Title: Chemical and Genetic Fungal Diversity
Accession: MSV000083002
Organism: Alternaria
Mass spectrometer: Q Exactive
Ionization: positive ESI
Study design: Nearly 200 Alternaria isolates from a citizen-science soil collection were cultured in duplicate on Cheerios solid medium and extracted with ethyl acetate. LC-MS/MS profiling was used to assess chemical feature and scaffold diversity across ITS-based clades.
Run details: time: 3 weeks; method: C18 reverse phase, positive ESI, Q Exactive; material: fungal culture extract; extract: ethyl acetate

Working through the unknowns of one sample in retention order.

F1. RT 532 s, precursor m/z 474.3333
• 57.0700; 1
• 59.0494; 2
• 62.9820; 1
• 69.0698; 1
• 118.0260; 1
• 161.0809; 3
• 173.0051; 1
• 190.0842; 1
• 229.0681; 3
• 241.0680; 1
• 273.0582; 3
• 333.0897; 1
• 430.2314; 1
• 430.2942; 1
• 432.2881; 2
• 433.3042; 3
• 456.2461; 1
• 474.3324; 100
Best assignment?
Ion formula C30H45NNaO2+; adduct and structure open. Another ion of the same compound would help confirm this.

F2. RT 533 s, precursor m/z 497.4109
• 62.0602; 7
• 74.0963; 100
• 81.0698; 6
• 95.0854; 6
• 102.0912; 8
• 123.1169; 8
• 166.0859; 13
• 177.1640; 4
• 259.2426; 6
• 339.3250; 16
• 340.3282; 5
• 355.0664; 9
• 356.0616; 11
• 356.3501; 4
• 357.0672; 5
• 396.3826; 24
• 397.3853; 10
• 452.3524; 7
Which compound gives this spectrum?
Small ions: 123.1169 C9H15+, 102.0912 C5H12NO+, 95.0854 C7H11+, 81.0698 C6H9+, 74.0963 C4H12N+, 62.0602 C2H8NO+. Tentative formulas, best first: C32H53N2O2+ 0.09.

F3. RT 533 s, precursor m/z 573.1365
• 109.0284; 26 <C6H5O2+>
• 133.1009; 19 <C10H13+>
• 155.0336; 35 <C7H7O4+>
• 169.0493; 37 <C8H9O4+>
• 179.0336; 30 <C9H7O4+>
• 260.0676; 49 <C14H12O5+•>
• 359.0904; 22 <C22H15O5+>
• 385.0697; 17 <C23H13O6+>
• 449.1016; 15 <C28H17O6+>
• 463.0810; 28 <C28H15O7+>
• 477.0965; 33 <C29H17O7+ loss of C2H8O4>
• 493.1276; 48 <C30H21O7+ loss of CH4O4>
• 495.1066; 21 <C29H19O8+ loss of C2H6O3>
• 511.1378; 45 <C30H23O8+ loss of CH2O3>
• 513.1176; 20 <C29H21O9+ loss of C2H4O2>
• 537.1165; 13 <C31H21O9+ loss of 2 H2O>
• 555.1267; 37 <C31H23O10+ loss of H2O>
• 573.1376; 100 <C31H25O11+ (precursor)>
Annotation?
[M+H]+ of C31H24O11; probably Xanthoquinodin A1, COC(=O)C12Oc3cc4c(c(O)c3C(O)=C1C(=O)CCC2O)C1C=CC2(C4)C(=O)c3cc(C)cc(O)c3C(O)=C2C1=O or a near isomer.
Possible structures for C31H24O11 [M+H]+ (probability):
  Xanthoquinodin A1, COC(=O)C12Oc3cc4c(c(O)c3C(O)=C1C(=O)CCC2O)C1C=CC2(C4)C(=O)c3cc(C)cc(O)c3C(O)=C2C1=O: 32%
  Xanthoquinodin B9, COC(=O)C12Oc3c(c(O)cc4c3C3C=CC5(C4)C(=O)c4cc(C)cc(O)c4C(O)=C5C3=O)C(O)=C1C(=O)CCC2O: 5%
  none of these: 63%
